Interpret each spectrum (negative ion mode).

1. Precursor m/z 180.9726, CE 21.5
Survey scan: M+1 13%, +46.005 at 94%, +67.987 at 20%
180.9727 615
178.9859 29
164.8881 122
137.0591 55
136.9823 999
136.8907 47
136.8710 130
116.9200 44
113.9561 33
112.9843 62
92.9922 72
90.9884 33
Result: Reads as inorganic or metal-containing ion. Retention time: 5.1 min.

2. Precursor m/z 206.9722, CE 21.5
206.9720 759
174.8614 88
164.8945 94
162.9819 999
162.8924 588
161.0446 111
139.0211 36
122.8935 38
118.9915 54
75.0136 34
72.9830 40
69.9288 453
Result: Reads as inorganic or metal-containing ion. The spectrum may be mixed. Retention time: 5.0 min.

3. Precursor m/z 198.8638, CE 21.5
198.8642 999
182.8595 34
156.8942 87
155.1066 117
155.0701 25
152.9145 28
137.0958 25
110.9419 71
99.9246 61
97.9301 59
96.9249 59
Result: Reads as inorganic or metal-containing ion. The spectrum may be mixed. Retention time: 5.0 min.

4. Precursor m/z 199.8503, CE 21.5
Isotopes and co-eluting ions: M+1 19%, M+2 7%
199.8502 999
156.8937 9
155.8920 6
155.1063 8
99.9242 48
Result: Reads as inorganic or metal-containing ion. Retention time: 5.0 min.

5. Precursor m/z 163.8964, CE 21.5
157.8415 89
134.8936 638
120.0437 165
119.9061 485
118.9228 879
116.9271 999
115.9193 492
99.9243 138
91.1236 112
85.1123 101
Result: Reads as inorganic or metal-containing ion. Retention time: 5.1 min.

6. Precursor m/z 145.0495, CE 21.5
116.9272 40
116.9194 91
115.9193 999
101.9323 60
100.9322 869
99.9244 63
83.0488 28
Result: Reads as inorganic or metal-containing ion. The spectrum may be mixed. Retention time: 5.1 min.

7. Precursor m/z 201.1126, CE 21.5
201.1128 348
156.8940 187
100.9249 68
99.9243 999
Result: Reads as inorganic or metal-containing ion. The spectrum may be mixed. Retention time: 5.0 min.

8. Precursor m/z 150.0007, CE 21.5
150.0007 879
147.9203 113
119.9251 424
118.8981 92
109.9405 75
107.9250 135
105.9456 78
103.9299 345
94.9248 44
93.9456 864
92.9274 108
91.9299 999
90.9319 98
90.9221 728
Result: Reads as inorganic or metal-containing ion. The spectrum may be mixed. Retention time: 5.0 min.

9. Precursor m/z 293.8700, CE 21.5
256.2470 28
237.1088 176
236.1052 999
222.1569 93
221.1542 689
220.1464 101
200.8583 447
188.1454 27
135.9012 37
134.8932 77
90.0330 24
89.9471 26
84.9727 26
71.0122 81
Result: Reads as inorganic or metal-containing ion. The spectrum may be mixed. Retention time: 5.1 min.

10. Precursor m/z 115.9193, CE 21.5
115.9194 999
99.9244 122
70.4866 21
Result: Reads as inorganic or metal-containing ion. This scan alone may not settle the call. Retention time: 5.0 min.

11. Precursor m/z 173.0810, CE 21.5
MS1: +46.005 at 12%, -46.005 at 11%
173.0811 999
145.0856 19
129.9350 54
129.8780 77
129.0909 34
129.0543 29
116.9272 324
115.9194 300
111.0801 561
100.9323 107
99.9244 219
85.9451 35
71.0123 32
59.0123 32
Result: Reads as inorganic or metal-containing ion. Retention time: 5.1 min.

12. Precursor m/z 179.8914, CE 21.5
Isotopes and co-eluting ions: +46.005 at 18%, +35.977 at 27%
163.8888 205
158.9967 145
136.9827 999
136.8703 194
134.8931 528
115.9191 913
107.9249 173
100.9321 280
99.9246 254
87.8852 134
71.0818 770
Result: Reads as inorganic or metal-containing ion. Retention time: 5.1 min.

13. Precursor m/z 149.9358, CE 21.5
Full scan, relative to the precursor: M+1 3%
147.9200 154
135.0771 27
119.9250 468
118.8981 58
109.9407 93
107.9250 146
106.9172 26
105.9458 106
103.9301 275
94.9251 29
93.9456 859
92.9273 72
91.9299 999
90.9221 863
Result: Reads as inorganic or metal-containing ion. Retention time: 5.0 min.

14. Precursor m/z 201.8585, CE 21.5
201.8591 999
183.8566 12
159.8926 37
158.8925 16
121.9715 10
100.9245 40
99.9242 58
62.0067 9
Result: Reads as inorganic or metal-containing ion. The spectrum may be mixed. Retention time: 5.0 min.

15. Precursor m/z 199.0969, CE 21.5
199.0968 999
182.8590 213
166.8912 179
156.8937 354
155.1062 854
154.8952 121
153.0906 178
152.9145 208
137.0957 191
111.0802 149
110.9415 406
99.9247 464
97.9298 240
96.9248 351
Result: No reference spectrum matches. No confident formula. Precursor loses CO2 to 155.1062. The spectrum may be mixed. Retention time: 5.1 min.

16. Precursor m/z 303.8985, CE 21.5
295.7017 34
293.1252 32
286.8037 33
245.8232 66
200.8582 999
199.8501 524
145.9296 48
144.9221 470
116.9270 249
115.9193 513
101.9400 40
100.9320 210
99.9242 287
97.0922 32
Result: Reads as inorganic or metal-containing ion. Retention time: 5.0 min.

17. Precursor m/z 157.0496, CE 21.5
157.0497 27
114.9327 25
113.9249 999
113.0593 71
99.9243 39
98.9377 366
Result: Reads as inorganic or metal-containing ion. The spectrum may be mixed. Retention time: 5.1 min.

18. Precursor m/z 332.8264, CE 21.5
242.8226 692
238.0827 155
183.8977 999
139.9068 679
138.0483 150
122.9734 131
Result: Reads as inorganic or metal-containing ion. Retention time: 5.0 min.

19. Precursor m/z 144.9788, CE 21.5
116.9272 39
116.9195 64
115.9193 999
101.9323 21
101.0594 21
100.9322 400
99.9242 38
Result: Reads as inorganic or metal-containing ion. The spectrum may be mixed. Retention time: 5.1 min.

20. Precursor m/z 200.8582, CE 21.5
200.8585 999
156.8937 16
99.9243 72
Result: Reads as inorganic or metal-containing ion. This scan alone may not settle the call. Retention time: 5.0 min.

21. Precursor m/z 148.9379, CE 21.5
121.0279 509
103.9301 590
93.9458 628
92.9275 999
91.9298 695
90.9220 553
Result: Reads as inorganic or metal-containing ion. The spectrum may be mixed. Retention time: 5.0 min.

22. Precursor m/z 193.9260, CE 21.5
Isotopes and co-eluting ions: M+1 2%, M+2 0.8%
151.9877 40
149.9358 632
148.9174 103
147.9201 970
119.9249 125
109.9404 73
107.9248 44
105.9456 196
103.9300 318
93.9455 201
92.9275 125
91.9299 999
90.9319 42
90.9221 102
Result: Reads as inorganic or metal-containing ion. Retention time: 5.1 min.

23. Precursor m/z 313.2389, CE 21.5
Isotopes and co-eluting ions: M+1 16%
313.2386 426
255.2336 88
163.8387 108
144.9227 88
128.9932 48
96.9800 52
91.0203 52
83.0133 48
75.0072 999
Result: Ion C18H33O4-, likely [M-H]- of C18H34O4; structure open. Some main peaks are unassigned, so the spectrum may be mixed. Retention time: 5.0 min.

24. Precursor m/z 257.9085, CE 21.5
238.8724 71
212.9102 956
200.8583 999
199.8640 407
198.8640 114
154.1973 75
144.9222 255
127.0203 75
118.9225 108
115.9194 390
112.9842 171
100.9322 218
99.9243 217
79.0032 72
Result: Reads as inorganic or metal-containing ion. Retention time: 5.0 min.

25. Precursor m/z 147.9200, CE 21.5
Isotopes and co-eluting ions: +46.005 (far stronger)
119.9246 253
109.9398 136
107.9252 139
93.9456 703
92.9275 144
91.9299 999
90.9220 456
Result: Reads as inorganic or metal-containing ion. Retention time: 5.1 min.

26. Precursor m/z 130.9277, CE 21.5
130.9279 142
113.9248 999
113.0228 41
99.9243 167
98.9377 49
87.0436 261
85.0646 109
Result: Reads as inorganic or metal-containing ion. Retention time: 5.1 min.

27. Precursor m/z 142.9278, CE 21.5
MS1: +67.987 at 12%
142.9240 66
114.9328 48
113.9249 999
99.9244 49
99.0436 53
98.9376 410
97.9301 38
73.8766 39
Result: Reads as inorganic or metal-containing ion. Retention time: 5.0 min.

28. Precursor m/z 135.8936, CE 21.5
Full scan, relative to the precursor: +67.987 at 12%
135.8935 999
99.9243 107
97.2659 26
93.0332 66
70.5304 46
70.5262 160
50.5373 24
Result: Reads as inorganic or metal-containing ion. This scan alone may not settle the call. Retention time: 5.1 min.

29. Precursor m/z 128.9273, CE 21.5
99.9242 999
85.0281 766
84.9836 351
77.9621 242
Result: Reads as inorganic or metal-containing ion. The spectrum may be mixed. Retention time: 5.0 min.

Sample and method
Sample origin: Solanum lycopersicum
Acquired on: Thermo Q Exactive Plus Orbitrap
Sample metadata: method: C30 reversed phase, negative mode; strain: Moneymaker; treatment: hypoxia (48 h waterlogging); extract: isopropanol/chloroform/methanol lipid extraction; material: roots; chromatography: Reversed phase; Thermo Accucore C30 (150 x 2.1mm,2.6um)
Data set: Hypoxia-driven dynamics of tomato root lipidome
